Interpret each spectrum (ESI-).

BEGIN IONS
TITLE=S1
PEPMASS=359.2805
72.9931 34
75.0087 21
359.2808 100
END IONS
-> Ion C20H39O5-, likely [M-H]- of C20H40O5; structure open.
Possible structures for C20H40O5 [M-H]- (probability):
  O=C(O)C(O)C(O)CCCCCCCCCCCCCCCCCO (in silico): 0.08
  CCCCCCCCCCCCCCCCC(O)C(O)C(O)C(=O)O (in silico): 0.07
  not listed: 0.85

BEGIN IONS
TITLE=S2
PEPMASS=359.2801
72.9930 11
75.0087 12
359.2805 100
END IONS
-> Main product ions: 75.0087 C2H3O3-, 72.9930 C2HO3-. Ion C20H39O5-, likely [M-H]- of C20H40O5; structure open.
Possible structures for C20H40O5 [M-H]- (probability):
  O=C(O)C(O)C(O)CCCCCCCCCCCCCCCCCO (in silico): 0.08
  CCCCCCCCCCCCCCCCC(O)C(O)C(O)C(=O)O (in silico): 0.07
  not listed: 0.85

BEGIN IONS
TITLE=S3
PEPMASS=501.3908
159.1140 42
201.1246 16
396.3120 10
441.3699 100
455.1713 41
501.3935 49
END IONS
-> Neutral losses: C2H4O2 to 441.3699. Low-mass fragments fit 159.1140 C7H15N2O2-. No formula scored well. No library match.

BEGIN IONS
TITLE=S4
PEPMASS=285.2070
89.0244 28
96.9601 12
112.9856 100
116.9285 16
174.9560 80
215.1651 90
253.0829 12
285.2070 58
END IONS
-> Assigned ions: 215.1651 C12H23O3-, 89.0244 C3H5O3-. Tentative composition C16H29O4-. Some main peaks are unassigned, so the spectrum may be mixed.

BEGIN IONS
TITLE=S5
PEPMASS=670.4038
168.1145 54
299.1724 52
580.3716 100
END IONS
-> Main product ions: 580.3716 C29H50N5O7-, 168.1145 C8H14N3O-. Tentative composition C32H56N5O10-.

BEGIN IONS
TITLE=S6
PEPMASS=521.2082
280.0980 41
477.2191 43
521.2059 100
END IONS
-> Neutral losses: CO2 to 477.2191. Assigned ions: 477.2191 C31H29N2O3-, 280.0980 C17H14NO3-. Tentative composition C32H29N2O5-.

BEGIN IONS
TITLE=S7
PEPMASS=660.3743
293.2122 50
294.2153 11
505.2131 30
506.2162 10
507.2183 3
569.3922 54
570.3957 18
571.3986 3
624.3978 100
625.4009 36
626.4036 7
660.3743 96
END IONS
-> Neutral losses: HCl to 624.3978. Ion C31H55ClN5O8-, likely [M+Cl]- of C31H55N5O8; structure open. A better scan would help confirm this.

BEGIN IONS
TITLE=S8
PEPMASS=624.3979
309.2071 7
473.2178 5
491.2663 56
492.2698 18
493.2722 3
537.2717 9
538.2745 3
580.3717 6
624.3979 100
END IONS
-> Ion C31H54N5O8-, likely [M-H]- of C31H55N5O8; structure open. A better scan would help confirm this.

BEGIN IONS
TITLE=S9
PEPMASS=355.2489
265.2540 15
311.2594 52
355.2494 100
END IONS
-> Neutral losses: CO2 to 311.2594. Assigned ions: 311.2594 C19H35O3-, 265.2540 C18H33O-. Ion C20H35O5-, likely [M-H]- of C20H36O5; structure open.

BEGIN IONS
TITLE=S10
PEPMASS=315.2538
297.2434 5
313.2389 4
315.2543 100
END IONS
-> Neutral losses: H2O to 297.2434. [M-H]- of C18H36O4; a weak lead is 11,18-dihydroxyoctadecanoic acid, O=C(O)CCCCCCCCCC(O)CCCCCCCO or something close to it. Class: Fatty Acyls.
Possible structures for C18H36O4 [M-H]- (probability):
  11,18-dihydroxyoctadecanoic acid, O=C(O)CCCCCCCCCC(O)CCCCCCCO: 0.10
  9,18-dihydroxyoctadecanoic acid, O=C(O)CCCCCCCC(O)CCCCCCCCCO: 0.10
  10,18-dihydroxyoctadecanoic acid, O=C(O)CCCCCCCCC(O)CCCCCCCCO: 0.08
  9,10-Dihydroxystearic acid, CCCCCCCCC(O)C(O)CCCCCCCC(=O)O: 0.06
  12,18-dihydroxyoctadecanoate, O=C(O)CCCCCCCCCCC(O)CCCCCCO: 0.05
  not listed: 0.61

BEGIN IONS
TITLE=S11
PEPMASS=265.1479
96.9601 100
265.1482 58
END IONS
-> [M-H]- of C12H26O4S; probably Dodecyl sulfate, CCCCCCCCCCCCOS(=O)(=O)O or a near isomer. Class: Organic sulfuric acids and derivatives.
Possible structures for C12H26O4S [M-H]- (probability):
  Dodecyl sulfate, CCCCCCCCCCCCOS(=O)(=O)O: 0.79
  not listed: 0.21

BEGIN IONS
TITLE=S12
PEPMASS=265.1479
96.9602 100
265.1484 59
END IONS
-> [M-H]- of C12H26O4S; probably Dodecyl sulfate, CCCCCCCCCCCCOS(=O)(=O)O or a near isomer. Class: Organic sulfuric acids and derivatives.
Possible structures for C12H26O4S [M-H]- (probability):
  Dodecyl sulfate, CCCCCCCCCCCCOS(=O)(=O)O: 0.79
  not listed: 0.21

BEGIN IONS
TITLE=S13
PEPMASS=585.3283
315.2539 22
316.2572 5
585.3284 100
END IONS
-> Tentative composition C30H49O11-.

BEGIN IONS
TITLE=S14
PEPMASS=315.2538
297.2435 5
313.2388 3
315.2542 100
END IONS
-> Neutral losses: H2O to 297.2435. [M-H]- of C18H36O4; a weak lead is 11,18-dihydroxyoctadecanoic acid, O=C(O)CCCCCCCCCC(O)CCCCCCCO or something close to it. Class: Fatty Acyls.
Possible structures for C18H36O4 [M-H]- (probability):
  11,18-dihydroxyoctadecanoic acid, O=C(O)CCCCCCCCCC(O)CCCCCCCO: 0.10
  9,18-dihydroxyoctadecanoic acid, O=C(O)CCCCCCCC(O)CCCCCCCCCO: 0.10
  10,18-dihydroxyoctadecanoic acid, O=C(O)CCCCCCCCC(O)CCCCCCCCO: 0.08
  9,10-Dihydroxystearic acid, CCCCCCCCC(O)C(O)CCCCCCCC(=O)O: 0.06
  12,18-dihydroxyoctadecanoate, O=C(O)CCCCCCCCCCC(O)CCCCCCO: 0.05
  not listed: 0.61

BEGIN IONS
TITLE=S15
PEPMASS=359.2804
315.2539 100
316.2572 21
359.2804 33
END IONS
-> Composition C20H39O5-; not identified further.

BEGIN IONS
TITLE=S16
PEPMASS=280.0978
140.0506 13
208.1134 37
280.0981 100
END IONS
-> Assigned ions: 208.1134 C15H14N-, 140.0506 C10H6N-. Ion C17H14NO3-, likely [M-H]- of C17H15NO3; structure open.
Possible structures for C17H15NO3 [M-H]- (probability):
  CC(C)=C1C(=O)OC(=O)C1=Cc1cn(C)c2ccccc12: 0.08
  3-(1,2-dimethylindol-3-yl)-4-prop-1-enylfuran-2,5-dione, CC=CC1=C(c2c(C)n(C)c3ccccc23)C(=O)OC1=O: 0.05
  not listed: 0.87

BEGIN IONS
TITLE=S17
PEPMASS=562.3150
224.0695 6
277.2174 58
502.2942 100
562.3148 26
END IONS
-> Neutral losses: C2H4O2 to 502.2942. Peaks explained: 502.2942 C25H45NO7P-, 277.2174 C18H29O2-, 224.0695 C7H15NO5P-. Ion C27H49NO9P-, likely [M+HCOO]- of C26H48NO7P; structure open. Class: Glycerophospholipids.

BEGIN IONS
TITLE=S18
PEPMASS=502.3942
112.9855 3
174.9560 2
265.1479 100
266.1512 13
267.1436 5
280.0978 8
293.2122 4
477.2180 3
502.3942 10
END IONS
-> Tentative formulas, best first: C28H56NO4S- (37% of fragment height). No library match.

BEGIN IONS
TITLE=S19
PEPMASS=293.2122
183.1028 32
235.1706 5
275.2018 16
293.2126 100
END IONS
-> Neutral losses: H2O to 275.2018. Fragment formulas: 275.2018 C18H27O2-, 235.1706 C15H23O2-, 183.1028 C10H15O3-. Tentatively the lipid FA 18:3;O (C18H30O3, [M-H]-).

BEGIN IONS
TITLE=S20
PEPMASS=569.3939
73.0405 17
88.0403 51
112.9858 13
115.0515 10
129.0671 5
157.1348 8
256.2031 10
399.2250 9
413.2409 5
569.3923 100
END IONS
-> Fragments: 256.2031 C13H26N3O2-, 115.0515 C4H7N2O2-, 88.0403 C3H6NO2-, 73.0405 C2H5N2O-. Tentative composition C29H53N4O7-.

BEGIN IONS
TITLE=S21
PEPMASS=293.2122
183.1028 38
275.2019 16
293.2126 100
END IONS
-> Neutral losses: H2O to 275.2019. Peaks explained: 275.2019 C18H27O2-, 183.1028 C10H15O3-. Probably FA 18:3;O, C18H30O3, as [M-H]-.

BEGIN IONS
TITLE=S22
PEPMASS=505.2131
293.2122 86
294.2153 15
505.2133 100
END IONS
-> Composition C32H29N2O4-; not identified further. A better scan would help confirm this.
